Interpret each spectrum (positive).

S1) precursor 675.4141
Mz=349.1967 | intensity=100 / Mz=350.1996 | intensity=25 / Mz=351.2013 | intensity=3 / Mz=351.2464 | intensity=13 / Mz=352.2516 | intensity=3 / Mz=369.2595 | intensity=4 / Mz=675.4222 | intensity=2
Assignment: Tentative composition C36H60NaO10+. RT = 4.2 min.
Annotated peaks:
- m/z 351.2464 C19H36NaO4+

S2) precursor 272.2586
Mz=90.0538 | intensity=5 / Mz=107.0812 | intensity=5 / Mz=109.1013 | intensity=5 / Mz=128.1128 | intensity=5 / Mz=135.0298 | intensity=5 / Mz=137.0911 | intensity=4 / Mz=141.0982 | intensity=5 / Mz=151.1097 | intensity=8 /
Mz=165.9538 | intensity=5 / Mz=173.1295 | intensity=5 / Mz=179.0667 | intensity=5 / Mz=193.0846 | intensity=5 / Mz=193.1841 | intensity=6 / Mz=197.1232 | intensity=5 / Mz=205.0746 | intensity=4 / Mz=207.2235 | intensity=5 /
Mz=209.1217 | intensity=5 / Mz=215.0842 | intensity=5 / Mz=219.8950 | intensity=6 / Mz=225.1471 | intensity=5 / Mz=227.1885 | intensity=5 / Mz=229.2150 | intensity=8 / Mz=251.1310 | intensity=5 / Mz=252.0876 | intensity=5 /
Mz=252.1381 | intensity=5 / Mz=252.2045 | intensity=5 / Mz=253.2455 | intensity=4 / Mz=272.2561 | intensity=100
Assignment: Tentative composition C16H34NO2+. RT = 5.0 min

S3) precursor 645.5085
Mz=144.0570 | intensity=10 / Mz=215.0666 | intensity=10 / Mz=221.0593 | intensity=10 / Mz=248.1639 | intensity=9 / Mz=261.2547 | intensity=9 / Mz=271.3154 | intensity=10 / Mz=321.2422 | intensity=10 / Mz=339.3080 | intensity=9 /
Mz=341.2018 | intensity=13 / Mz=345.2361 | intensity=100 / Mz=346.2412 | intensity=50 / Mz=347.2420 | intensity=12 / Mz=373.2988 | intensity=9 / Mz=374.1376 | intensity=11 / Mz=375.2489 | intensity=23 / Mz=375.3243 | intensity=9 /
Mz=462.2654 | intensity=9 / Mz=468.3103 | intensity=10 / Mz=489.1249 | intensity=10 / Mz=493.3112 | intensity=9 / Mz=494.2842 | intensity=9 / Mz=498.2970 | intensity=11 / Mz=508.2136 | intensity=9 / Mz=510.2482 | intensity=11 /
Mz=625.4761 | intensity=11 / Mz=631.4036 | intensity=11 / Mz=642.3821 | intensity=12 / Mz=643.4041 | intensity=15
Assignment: Tentative composition C40H69O6+. Much of the strong signal is not assigned to this ion. RT = 6.5 min

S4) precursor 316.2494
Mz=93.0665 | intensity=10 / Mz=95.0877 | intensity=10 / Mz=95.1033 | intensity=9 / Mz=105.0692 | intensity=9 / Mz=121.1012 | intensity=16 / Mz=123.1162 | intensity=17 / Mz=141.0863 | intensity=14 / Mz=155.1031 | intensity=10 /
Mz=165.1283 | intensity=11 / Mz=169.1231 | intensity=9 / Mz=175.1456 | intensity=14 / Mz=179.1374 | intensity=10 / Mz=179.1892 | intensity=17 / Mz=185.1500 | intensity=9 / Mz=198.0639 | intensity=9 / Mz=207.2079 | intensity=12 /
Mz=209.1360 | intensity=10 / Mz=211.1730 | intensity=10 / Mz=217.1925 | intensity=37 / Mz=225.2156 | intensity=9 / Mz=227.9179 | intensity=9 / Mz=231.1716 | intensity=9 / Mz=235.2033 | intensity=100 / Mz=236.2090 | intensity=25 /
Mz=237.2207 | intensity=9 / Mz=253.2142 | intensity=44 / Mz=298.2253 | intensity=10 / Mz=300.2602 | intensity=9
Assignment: Tentative composition C17H34NO4+. RT = 6.7 min.
Annotated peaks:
- m/z 105.0692 C8H9+
- m/z 121.1012 C9H13+
- m/z 123.1162 C9H15+
- m/z 165.1283 C11H17O+
- m/z 169.1231 C10H17O2+
- m/z 217.1925 C16H25+
- m/z 231.1716 C16H23O+
- m/z 235.2033 C16H27O+
- m/z 237.2207 C16H29O+
- m/z 253.2142 C16H29O2+

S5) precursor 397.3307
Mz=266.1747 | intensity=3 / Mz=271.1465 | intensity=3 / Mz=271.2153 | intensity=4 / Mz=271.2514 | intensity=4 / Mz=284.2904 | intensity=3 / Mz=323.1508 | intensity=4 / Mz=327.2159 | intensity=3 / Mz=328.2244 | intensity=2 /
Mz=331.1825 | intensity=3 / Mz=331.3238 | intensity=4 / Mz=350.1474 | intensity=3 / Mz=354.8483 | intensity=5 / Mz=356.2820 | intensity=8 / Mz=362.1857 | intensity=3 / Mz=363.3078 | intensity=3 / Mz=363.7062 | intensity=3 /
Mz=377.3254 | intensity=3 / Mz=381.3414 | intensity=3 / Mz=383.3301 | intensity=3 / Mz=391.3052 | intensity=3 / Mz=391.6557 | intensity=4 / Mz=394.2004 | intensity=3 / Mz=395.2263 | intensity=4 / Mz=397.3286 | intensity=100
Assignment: Tentative composition C24H45O4+. This ion alone may not settle the call. RT = 9.0 min

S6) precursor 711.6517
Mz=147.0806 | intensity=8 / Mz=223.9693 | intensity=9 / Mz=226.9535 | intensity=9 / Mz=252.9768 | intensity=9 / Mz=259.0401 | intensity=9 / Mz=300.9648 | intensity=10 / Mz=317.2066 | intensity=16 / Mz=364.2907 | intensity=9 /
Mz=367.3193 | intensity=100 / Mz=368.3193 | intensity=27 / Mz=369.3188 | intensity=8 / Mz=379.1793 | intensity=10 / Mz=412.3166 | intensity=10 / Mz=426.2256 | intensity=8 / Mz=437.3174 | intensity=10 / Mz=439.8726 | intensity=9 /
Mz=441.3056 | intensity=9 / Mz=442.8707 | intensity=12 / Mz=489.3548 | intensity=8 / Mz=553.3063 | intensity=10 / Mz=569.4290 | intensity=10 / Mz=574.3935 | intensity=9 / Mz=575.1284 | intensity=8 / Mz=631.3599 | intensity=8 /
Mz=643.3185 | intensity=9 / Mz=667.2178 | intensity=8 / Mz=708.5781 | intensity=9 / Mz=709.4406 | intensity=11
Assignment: Tentative composition C42H88NaO6+. A better scan would help confirm this. RT = 9.7 min

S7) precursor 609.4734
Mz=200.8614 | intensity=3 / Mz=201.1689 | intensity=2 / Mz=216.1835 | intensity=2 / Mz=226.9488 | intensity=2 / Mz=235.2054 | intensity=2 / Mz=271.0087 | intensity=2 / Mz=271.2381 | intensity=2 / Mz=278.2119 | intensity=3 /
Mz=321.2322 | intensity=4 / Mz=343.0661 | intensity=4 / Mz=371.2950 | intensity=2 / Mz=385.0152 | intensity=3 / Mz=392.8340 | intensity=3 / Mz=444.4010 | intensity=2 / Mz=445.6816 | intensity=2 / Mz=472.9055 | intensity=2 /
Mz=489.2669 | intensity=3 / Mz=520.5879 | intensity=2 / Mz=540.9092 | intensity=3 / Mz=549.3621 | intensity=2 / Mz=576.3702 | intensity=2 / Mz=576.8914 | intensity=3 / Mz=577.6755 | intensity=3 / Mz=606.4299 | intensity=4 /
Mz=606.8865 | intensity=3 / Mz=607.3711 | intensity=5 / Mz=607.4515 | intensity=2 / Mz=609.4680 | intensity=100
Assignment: Tentative composition C32H66NO9+. The selected precursor is its M+1 isotope peak. RT = 9.8 min

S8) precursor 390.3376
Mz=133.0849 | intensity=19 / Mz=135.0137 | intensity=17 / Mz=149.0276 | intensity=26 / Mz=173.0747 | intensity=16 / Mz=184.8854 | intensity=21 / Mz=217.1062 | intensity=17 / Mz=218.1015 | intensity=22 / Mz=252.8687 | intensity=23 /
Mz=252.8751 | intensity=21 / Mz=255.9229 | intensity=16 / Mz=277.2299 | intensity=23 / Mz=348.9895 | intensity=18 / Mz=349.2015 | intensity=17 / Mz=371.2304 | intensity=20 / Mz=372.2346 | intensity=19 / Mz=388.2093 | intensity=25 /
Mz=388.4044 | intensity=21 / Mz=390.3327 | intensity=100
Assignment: Tentative composition C23H45NNaO2+. This ion alone may not settle the call. Much of the strong signal is not assigned to this ion. RT = 11.1 min

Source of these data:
Source: Cyanobacteria
Acquired on: maXis
Study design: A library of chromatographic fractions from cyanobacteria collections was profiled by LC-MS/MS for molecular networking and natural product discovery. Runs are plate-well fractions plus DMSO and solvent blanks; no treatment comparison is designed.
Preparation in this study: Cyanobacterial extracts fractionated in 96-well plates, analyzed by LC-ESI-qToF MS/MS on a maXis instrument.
Sample: method: LC-ESI-qToF MS/MS, maXis
Project: Cyanobacteria
